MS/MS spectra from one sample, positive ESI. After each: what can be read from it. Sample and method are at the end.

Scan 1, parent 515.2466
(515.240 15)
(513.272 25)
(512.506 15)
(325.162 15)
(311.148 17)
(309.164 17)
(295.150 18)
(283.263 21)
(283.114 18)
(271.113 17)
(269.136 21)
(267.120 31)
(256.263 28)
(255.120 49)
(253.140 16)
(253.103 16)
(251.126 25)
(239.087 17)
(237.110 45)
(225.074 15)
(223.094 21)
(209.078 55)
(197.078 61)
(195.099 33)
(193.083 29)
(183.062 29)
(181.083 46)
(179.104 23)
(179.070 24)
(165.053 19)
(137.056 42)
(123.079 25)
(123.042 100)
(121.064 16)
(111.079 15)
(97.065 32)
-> Tentative composition C21H35N6O9+. The call may need more than this one scan. It comes off at 9.9 min.
Assigned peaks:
- m/z 97.065 C6H9O+
- m/z 121.064 C8H9O+

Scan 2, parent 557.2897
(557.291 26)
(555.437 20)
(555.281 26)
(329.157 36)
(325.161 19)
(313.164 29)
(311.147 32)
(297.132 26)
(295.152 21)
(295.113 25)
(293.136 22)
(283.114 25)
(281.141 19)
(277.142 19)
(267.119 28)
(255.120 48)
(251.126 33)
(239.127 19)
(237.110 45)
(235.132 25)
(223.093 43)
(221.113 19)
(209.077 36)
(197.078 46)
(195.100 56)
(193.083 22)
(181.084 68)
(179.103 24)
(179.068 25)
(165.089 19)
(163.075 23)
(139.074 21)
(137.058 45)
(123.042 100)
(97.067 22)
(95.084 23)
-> Ranked ion formulas (unconfirmed): C26H46NaO11+ (100% of fragment height). It comes off at 9.9 min.

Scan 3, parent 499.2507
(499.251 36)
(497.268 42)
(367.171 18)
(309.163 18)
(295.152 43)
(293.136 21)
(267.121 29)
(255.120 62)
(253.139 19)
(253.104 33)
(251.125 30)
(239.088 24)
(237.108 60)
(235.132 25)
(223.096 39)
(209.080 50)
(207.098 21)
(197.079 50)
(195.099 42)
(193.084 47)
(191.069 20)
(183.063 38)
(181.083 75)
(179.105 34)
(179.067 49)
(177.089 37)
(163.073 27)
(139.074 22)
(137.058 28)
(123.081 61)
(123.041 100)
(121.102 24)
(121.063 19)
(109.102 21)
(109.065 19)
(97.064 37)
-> Tentative composition C23H40NaO10+. It comes off at 9.9 min.
Assigned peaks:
- m/z 97.064 C6H9O+
- m/z 109.065 C7H9O+
- m/z 109.102 C8H13+
- m/z 121.102 C9H13+
- m/z 163.073 C8H12NaO2+
- m/z 177.089 C9H14NaO2+
- m/z 207.098 C10H16NaO3+
- m/z 253.104 C11H18NaO5+
- m/z 253.139 C12H22NaO4+
- m/z 293.136 C14H22NaO5+
- m/z 367.171 C17H28NaO7+
- m/z 499.251 C23H40NaO10+ precursor

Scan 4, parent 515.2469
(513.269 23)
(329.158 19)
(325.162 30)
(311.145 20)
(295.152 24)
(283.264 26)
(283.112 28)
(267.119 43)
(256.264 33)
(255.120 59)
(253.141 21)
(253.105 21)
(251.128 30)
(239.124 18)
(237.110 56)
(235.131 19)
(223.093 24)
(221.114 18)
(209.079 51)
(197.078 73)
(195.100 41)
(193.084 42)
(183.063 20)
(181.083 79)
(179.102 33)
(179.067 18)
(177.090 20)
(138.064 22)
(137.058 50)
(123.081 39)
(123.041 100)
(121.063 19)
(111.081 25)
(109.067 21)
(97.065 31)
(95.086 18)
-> Tentative composition C21H35N6O9+. The call may need more than this one scan. It comes off at 10.0 min.
Assigned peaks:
- m/z 95.086 C7H11+
- m/z 97.065 C6H9O+
- m/z 111.081 C7H11O+

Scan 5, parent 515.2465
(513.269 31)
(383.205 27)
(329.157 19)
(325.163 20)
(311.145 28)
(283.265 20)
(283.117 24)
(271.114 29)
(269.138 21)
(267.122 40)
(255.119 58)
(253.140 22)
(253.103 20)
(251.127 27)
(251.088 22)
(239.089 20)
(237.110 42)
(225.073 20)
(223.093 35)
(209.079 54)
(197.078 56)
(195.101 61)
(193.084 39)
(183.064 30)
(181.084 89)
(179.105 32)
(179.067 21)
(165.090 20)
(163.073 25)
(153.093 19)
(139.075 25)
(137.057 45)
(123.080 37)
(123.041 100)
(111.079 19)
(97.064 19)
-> Tentative composition C21H35N6O9+. The call may need more than this one scan. It comes off at 10.1 min.
Assigned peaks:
- m/z 97.064 C6H9O+
- m/z 111.079 C7H11O+
- m/z 139.075 C8H11O2+
- m/z 153.093 C9H13O2+
- m/z 383.205 C16H27N6O5+

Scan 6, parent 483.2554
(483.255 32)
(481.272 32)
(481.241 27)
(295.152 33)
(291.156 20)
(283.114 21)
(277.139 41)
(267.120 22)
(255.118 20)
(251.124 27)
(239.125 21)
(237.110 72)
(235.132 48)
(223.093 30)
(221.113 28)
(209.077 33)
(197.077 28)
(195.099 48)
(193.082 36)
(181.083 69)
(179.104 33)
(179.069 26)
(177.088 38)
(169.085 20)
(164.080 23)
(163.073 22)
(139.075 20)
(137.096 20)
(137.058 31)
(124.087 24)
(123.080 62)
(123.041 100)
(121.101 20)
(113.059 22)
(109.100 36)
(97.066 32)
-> Fragments with one fitting formula: 121.101 C9H13+. Ranked ion formulas (unconfirmed): C23H40NaO9+ (96% of fragment height). It comes off at 10.1 min.

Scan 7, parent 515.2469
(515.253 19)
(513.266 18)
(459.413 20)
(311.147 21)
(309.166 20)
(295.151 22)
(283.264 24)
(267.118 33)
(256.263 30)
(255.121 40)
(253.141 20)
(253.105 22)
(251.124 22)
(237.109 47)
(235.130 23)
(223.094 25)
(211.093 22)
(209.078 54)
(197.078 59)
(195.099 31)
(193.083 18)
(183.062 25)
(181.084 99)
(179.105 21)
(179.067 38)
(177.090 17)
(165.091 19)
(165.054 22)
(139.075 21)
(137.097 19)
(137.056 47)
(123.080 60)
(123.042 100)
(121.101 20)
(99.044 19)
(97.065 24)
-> Tentative composition C21H35N6O9+. The call may need more than this one scan. It comes off at 10.1 min.
Assigned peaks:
- m/z 97.065 C6H9O+
- m/z 99.044 C5H7O2+
- m/z 121.101 C9H13+
- m/z 137.097 C9H13O+
- m/z 139.075 C8H11O2+
- m/z 165.091 C10H13O2+
- m/z 179.105 C7H11N6+

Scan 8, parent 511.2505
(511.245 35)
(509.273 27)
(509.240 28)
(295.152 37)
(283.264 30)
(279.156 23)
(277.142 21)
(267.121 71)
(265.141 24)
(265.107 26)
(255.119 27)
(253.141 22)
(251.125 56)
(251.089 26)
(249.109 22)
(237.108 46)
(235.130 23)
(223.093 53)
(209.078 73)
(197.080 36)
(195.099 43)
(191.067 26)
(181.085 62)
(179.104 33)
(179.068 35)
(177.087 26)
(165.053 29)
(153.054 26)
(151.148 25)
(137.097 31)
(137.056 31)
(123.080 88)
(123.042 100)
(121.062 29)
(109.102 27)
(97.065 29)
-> Fragments with one fitting formula: 151.148 C11H19+, 109.102 C8H13+. Ranked ion formulas (unconfirmed): C24H40NaO10+ (100% of fragment height). It comes off at 10.1 min.

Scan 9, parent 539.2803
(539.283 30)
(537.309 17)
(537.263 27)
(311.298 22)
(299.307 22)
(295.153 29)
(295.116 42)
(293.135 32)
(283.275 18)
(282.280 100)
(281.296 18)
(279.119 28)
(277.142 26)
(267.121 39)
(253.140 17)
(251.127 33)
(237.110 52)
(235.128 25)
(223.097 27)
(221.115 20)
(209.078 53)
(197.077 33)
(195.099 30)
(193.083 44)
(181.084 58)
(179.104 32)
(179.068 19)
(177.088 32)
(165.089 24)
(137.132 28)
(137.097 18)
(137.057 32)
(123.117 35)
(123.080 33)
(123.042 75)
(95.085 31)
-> Not annotated. It comes off at 10.2 min.

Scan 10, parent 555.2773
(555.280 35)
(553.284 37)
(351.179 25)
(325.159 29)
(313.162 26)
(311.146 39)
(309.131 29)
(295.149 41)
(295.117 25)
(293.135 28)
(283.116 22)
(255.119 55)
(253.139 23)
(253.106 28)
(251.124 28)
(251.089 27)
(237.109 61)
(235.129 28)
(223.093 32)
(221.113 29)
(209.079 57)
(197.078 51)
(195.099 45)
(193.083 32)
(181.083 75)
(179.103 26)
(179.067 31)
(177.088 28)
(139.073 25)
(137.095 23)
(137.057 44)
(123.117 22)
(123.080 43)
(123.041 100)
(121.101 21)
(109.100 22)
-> Fragments with one fitting formula: 123.117 C9H15+. Ranked ion formulas (unconfirmed): C26H44NaO11+ (95% of fragment height). It comes off at 10.2 min.

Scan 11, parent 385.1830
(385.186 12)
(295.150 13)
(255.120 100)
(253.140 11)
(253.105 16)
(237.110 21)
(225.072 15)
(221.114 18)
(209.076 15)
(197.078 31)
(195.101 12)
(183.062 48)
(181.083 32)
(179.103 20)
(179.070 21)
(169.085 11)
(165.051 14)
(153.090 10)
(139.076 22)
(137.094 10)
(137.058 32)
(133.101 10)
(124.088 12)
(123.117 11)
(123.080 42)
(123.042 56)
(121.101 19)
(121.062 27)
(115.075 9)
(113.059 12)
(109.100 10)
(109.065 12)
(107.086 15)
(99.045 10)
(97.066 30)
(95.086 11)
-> Precursor loses C5H8O4 to 253.140. Fragments with one fitting formula: 121.101 C9H13+, 107.086 C8H11+, 95.086 C7H11+. Ranked ion formulas (unconfirmed): C17H30NaO8+ (100% of fragment height). It comes off at 10.3 min.

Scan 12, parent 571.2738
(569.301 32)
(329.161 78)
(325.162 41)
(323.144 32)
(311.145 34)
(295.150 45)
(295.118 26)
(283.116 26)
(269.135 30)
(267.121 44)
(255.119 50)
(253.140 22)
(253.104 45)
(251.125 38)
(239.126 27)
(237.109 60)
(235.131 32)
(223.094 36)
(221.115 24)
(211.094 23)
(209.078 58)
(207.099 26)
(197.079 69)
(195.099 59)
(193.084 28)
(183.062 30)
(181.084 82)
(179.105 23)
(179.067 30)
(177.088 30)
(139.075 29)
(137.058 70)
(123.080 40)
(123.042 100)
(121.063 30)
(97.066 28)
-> Fragments with one fitting formula: 97.066 C6H9O+. Ranked ion formulas (unconfirmed): C26H44NaO12+ (96% of fragment height). It comes off at 10.3 min.

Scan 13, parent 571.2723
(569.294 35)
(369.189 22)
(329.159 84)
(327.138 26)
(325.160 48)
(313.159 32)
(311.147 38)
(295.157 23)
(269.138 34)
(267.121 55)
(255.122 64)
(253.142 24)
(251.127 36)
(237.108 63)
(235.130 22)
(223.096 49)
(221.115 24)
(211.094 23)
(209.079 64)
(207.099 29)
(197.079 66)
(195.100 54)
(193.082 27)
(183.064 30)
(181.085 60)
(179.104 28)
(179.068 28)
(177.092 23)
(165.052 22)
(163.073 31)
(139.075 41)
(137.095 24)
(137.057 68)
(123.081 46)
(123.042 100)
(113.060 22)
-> Ranked ion formulas (unconfirmed): C26H44NaO12+ (96% of fragment height). It comes off at 10.4 min.

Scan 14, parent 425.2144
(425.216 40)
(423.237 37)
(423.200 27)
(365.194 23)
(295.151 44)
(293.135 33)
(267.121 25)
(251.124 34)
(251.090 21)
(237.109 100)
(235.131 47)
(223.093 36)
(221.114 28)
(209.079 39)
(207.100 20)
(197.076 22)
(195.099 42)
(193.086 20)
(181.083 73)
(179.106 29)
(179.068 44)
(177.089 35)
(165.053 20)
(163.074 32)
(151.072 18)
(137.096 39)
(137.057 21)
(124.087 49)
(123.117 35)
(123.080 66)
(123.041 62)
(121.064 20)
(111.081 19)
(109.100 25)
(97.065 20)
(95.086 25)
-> Ion C20H34NaO8+, likely [M+Na]+ of C20H34O8; structure open. A better scan would help confirm this. It comes off at 10.4 min.
Assigned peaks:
- m/z 95.086 C7H11+
- m/z 97.065 C6H9O+
- m/z 111.081 C7H11O+
- m/z 123.117 C9H15+
- m/z 137.096 C9H13O+
- m/z 151.072 C7H12NaO2+
- m/z 221.114 C11H18NaO3+
- m/z 251.090 C11H16NaO5+
- m/z 251.124 C12H20NaO4+
- m/z 293.135 C14H22NaO5+
- m/z 365.194 C18H30NaO6+
- m/z 425.216 C20H34NaO8+ precursor

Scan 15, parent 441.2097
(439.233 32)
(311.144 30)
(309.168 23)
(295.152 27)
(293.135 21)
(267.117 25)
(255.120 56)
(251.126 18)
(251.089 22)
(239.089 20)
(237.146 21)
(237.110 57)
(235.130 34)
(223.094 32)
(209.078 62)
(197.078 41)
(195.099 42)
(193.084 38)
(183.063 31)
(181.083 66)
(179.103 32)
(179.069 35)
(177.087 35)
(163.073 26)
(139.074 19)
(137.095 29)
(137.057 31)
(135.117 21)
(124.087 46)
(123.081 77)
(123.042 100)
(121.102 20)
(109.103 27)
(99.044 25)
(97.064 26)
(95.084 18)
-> Ion C20H34NaO9+, likely [M+Na]+ of C20H34O9; structure open. A better scan would help confirm this. It comes off at 10.4 min.
Assigned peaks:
- m/z 97.064 C6H9O+
- m/z 99.044 C5H7O2+
- m/z 109.103 C8H13+
- m/z 121.102 C9H13+
- m/z 135.117 C10H15+
- m/z 163.073 C8H12NaO2+
- m/z 177.087 C9H14NaO2+
- m/z 179.103 C9H16NaO2+
- m/z 235.130 C12H20NaO3+
- m/z 251.089 C11H16NaO5+
- m/z 293.135 C14H22NaO5+
- m/z 295.152 C14H24NaO5+
- m/z 309.168 C15H26NaO5+
- m/z 311.144 C14H24NaO6+

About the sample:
Organism or sample type: Homo sapiens
Acquired on: maXis
Study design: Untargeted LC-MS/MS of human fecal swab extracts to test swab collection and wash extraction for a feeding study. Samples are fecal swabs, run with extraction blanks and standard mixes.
Material: feces (swab extract)
Method: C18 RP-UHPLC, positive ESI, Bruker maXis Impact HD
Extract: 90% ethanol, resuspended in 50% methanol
Dataset: feeding study
Repository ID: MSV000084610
